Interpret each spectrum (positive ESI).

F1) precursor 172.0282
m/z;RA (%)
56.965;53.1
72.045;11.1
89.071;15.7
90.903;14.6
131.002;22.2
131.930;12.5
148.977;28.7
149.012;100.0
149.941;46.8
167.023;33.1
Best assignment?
Reads as calcium adduct ion (CaC6H9N2Na+). It comes off at 7.5 min.

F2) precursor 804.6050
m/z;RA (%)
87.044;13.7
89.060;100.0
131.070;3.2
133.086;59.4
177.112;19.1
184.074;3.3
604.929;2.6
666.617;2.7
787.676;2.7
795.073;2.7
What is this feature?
Fragments with one fitting formula: 133.086 C6H13O3+, 89.060 C4H9O2+, 87.044 C4H7O2+. Often a marker: 133.086 (polyethylene glycol unit), 89.060 (polyethylene glycol unit); isomers are possible. It comes off at 7.5 min.

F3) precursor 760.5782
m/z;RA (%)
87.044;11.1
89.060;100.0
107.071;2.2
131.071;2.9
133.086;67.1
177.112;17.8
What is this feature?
[M+NH4]+ of C38H78O13; a weak lead is CCCCCCCCCCCCCCOCCOCCOCCOCCOCCOCCOCCOCCOCCOCCOCCOCCO or something close to it. It comes off at 7.5 min.
Structure candidates for C38H78O13 [M+NH4]+, most likely first: 0.65 CCCCCCCCCCCCCCOCCOCCOCCOCCOCCOCCOCCOCCOCCOCCOCCOCCO; 0.35 other
Peaks: 87.044: C4H7O2+; 89.060: C4H9O2+; 133.086: C6H13O3+; 177.112: C8H17O4+

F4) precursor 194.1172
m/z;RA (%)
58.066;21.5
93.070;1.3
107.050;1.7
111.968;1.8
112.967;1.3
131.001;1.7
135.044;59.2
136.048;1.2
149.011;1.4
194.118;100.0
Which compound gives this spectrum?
[M]+ of C11H16NO2; best candidate, uncertain: (4-carboxyphenyl)methyl-trimethylazanium, C[N+](C)(C)Cc1ccc(C(=O)O)cc1. It comes off at 7.5 min.
Structure candidates for C11H16NO2 [M]+, most likely first: 0.58 (4-carboxyphenyl)methyl-trimethylazanium, C[N+](C)(C)Cc1ccc(C(=O)O)cc1; 0.06 (3-carboxyphenyl)methyl-trimethylazanium, C[N+](C)(C)Cc1cccc(C(=O)O)c1; 0.36 other
Peaks: 58.066: C3H8N+; 135.044: C8H7O2+; 194.118: precursor

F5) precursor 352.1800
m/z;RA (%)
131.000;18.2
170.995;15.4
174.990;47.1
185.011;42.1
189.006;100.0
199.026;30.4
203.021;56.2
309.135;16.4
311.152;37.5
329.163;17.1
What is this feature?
Likely metal adduct ion. It comes off at 7.5 min.

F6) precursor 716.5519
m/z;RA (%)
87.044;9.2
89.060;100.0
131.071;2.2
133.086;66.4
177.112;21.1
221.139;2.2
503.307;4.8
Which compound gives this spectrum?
C36H78NO12+; most likely C36H74O12 as [M+NH4]+. No structure assigned. Class: Organooxygen compounds. It comes off at 7.6 min.
Structure candidates for C36H74O12 [M+NH4]+, most likely first: 0.46 CCCCCCCCCCCCCCOCCOCCOCCOCCOCCOCCOCCOCCOCCOCCOCCO; 0.54 other
Peaks: 87.044: C4H7O2+; 89.060: C4H9O2+; 133.086: C6H13O3+; 177.112: C8H17O4+; 503.307: C22H47O12+

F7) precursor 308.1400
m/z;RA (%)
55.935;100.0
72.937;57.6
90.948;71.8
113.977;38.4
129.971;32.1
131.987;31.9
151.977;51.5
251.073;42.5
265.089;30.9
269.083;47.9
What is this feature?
Reads as iron adduct ion (FeC12H27N3ONa+). It comes off at 7.6 min.

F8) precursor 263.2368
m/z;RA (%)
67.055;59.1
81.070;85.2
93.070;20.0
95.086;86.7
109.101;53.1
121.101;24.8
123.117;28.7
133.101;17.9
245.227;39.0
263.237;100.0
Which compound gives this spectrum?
Ion formula C18H31O+; adduct and structure open. Class: Fatty Acyls. It comes off at 7.6 min.
Peaks: 67.055: C5H7+; 81.070: C6H9+; 93.070: C7H9+; 95.086: C7H11+; 109.101: C8H13+; 121.101: C9H13+; 123.117: C9H15+; 133.101: C10H13+; 245.227: C18H29+; 263.237: precursor

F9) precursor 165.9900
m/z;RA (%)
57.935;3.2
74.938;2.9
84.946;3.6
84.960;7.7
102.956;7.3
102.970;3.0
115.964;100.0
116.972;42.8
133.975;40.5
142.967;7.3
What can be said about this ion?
Likely inorganic or metal-containing ion. It comes off at 7.6 min.

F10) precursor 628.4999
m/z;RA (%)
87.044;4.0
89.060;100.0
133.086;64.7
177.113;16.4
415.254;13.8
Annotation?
[M+NH4]+ of C32H66O10; a weak lead is CCCCCCCCCCCCCCOCCOCCOCCOCCOCCOCCOCCOCCOCCO or something close to it. Class: Organooxygen compounds. It comes off at 7.6 min.
Structure candidates for C32H66O10 [M+NH4]+, most likely first: 0.66 CCCCCCCCCCCCCCOCCOCCOCCOCCOCCOCCOCCOCCOCCO; 0.34 other
Peaks: 87.044: C4H7O2+; 89.060: C4H9O2+; 133.086: C6H13O3+; 177.113: C8H17O4+; 415.254: C18H39O10+

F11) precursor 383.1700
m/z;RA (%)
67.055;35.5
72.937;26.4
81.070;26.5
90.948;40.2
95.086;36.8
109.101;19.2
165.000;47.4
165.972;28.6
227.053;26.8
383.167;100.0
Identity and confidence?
Reads as iron adduct ion (FeC13H33N3O6+). A better scan would help confirm this. It comes off at 7.6 min.

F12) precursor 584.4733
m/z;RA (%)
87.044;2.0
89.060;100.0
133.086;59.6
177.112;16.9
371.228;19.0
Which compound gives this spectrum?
[M+NH4]+ of C30H62O9; a weak lead is CCCCCCCCCCCCCCOCCOCCOCCOCCOCCOCCOCCOCCO or something close to it. Class: Organooxygen compounds. It comes off at 7.6 min.
Structure candidates for C30H62O9 [M+NH4]+, most likely first: 0.60 CCCCCCCCCCCCCCOCCOCCOCCOCCOCCOCCOCCOCCO; 0.40 other
Peaks: 89.060: C4H9O2+; 133.086: C6H13O3+; 177.112: C8H17O4+; 371.228: C16H35O9+

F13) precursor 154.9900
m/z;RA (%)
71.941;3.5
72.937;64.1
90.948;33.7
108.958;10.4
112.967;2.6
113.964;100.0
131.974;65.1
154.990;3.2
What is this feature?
Likely inorganic or metal-containing ion. It comes off at 7.6 min.

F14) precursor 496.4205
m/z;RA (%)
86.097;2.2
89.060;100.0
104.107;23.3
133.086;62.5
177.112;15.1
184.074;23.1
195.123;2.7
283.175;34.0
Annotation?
Ion formula probably C26H58NO7+. A better scan would help confirm this. It comes off at 7.7 min.
Peaks: 283.175: C12H27O7+

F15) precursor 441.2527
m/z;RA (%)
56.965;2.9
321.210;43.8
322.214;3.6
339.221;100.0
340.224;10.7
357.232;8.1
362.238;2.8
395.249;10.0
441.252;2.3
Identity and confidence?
Candidate ion formulas, none certain: C21H37N4O4S+ (score 0.50, explains 95%); C20H43O6P2+ (score 0.27, explains 89%). The first would be C21H36N4O4S as [M+H]+. Assuming C21H37N4O4S+: main product ions: 395.249 C20H35N4O2S+, 357.232 C17H33N4O2S+, 339.221 C17H31N4OS+. Neutral losses: CH2O2 to 395.249. It comes off at 7.7 min.

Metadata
Sample origin: Mus musculus
Mass spectrometer: Q Exactive
Method: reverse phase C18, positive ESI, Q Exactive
Material: ileum
Extract: methanol-water (1:1)
Data set: ABX 3D Mouse Plates 1-16
Accession: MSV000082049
